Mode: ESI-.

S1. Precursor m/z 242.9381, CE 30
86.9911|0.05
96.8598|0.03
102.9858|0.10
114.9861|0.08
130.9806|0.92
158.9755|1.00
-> Reads as inorganic or metal-containing ion.

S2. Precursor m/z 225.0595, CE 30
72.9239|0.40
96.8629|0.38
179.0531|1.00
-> Tentative composition C7H13O8-.
Assigned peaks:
- 179.0531 C6H11O6- loss of CH2O2

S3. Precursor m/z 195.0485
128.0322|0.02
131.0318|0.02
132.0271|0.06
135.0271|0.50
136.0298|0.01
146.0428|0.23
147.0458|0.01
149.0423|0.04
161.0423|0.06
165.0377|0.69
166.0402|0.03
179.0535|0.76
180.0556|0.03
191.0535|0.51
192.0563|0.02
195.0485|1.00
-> Mass differences fit CH2O to 165.0377, C2H4O2 to 135.0271.

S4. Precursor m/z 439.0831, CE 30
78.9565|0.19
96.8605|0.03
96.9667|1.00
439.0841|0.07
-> Reads as inorganic or metal-containing ion.

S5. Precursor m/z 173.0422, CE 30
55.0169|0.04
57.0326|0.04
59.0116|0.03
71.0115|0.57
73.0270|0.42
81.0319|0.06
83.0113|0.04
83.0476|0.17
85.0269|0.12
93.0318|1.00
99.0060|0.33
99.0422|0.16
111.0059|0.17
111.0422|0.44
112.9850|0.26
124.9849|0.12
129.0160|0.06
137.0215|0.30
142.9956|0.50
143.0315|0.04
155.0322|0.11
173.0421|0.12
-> Mass differences fit 2 H2O to 137.0215, C2H2O3 to 99.0422.

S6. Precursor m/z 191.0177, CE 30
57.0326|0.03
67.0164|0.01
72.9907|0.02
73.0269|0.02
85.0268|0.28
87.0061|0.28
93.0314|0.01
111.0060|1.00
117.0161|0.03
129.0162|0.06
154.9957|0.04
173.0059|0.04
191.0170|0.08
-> Tentative composition C6H7O7-. This spectrum alone may not be enough to confirm it. Much of the strong signal is not assigned to this ion.

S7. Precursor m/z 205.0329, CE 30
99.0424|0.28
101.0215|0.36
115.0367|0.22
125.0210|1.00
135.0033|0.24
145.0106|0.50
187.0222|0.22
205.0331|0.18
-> Mass differences fit H2O to 187.0222, C2H4O2 to 145.0106.

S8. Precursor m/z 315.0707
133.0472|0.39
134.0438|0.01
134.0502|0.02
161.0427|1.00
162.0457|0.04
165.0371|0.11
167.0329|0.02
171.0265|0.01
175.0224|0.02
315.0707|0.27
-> Candidate ion formulas, none certain: C15H12FN4OS- (96% of fragment height).

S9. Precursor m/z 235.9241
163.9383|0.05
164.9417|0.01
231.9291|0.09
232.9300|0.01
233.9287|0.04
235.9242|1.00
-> Reads as inorganic or metal-containing ion. This scan alone may not settle the call.

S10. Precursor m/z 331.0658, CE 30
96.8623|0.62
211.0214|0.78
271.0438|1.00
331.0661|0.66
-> Tentative composition C13H15O10-.
Assigned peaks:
- 211.0214 C9H7O6-
- 271.0438 C11H11O8- loss of C2H4O2
- 331.0661 precursor

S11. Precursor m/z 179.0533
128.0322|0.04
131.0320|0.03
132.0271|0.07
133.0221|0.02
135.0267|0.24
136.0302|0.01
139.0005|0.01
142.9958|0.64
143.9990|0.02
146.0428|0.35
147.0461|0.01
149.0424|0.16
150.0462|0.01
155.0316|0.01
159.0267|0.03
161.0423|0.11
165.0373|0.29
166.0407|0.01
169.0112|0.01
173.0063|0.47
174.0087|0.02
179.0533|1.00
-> Mass differences fit H2O to 161.0423, CH2O to 149.0424.

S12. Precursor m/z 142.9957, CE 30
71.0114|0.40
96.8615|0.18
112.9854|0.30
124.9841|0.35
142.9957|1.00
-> Reads as inorganic or metal-containing ion.

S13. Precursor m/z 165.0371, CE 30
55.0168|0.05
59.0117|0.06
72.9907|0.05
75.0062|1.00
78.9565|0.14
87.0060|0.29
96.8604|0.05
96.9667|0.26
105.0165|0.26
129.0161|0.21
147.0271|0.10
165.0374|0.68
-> Mass differences fit 2 H2O to 129.0161, C2H4O2 to 105.0165.

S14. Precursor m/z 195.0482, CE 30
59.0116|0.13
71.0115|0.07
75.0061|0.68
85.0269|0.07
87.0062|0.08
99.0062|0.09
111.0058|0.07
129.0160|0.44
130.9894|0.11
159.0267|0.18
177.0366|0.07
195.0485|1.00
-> Mass differences fit H2O to 177.0366, 2 H2O to 159.0267.

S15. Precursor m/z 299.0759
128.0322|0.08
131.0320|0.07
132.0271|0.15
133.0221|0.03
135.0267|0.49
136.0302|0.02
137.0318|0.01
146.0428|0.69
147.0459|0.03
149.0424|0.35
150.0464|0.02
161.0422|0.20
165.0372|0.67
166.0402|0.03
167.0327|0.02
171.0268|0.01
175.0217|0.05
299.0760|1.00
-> Tentative composition C13H15O8-. This scan alone may not settle the call.

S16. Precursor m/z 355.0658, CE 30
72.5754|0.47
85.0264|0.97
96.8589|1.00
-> Composition C15H15O10-; not identified further. This scan alone may not settle the call. Much of the strong signal is not assigned to this ion.

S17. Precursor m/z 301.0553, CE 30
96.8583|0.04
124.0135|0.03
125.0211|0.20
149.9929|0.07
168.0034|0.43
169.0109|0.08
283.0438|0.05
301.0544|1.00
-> Mass differences fit H2O to 283.0438, C5H8O4 to 169.0109. Candidate ion formulas, none certain: C13H9N4O5- (91% of fragment height).

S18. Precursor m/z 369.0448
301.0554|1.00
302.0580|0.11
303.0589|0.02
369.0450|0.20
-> Composition C15H13O11-; not identified further. This scan alone may not settle the call.

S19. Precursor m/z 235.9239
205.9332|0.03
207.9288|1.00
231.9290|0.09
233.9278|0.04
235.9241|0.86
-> Reads as inorganic or metal-containing ion.

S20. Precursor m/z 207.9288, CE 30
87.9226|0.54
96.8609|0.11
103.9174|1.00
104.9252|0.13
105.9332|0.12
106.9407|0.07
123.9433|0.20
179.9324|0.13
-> Reads as inorganic or metal-containing ion.

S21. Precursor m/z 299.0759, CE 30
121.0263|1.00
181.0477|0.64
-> Ion C13H15O8-, likely [M-H]- of C13H16O8; structure open. Much of the strong signal is not assigned to this ion.

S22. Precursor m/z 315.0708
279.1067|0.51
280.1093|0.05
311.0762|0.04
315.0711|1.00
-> Tentative composition C13H15O9-. This scan alone may not settle the call.
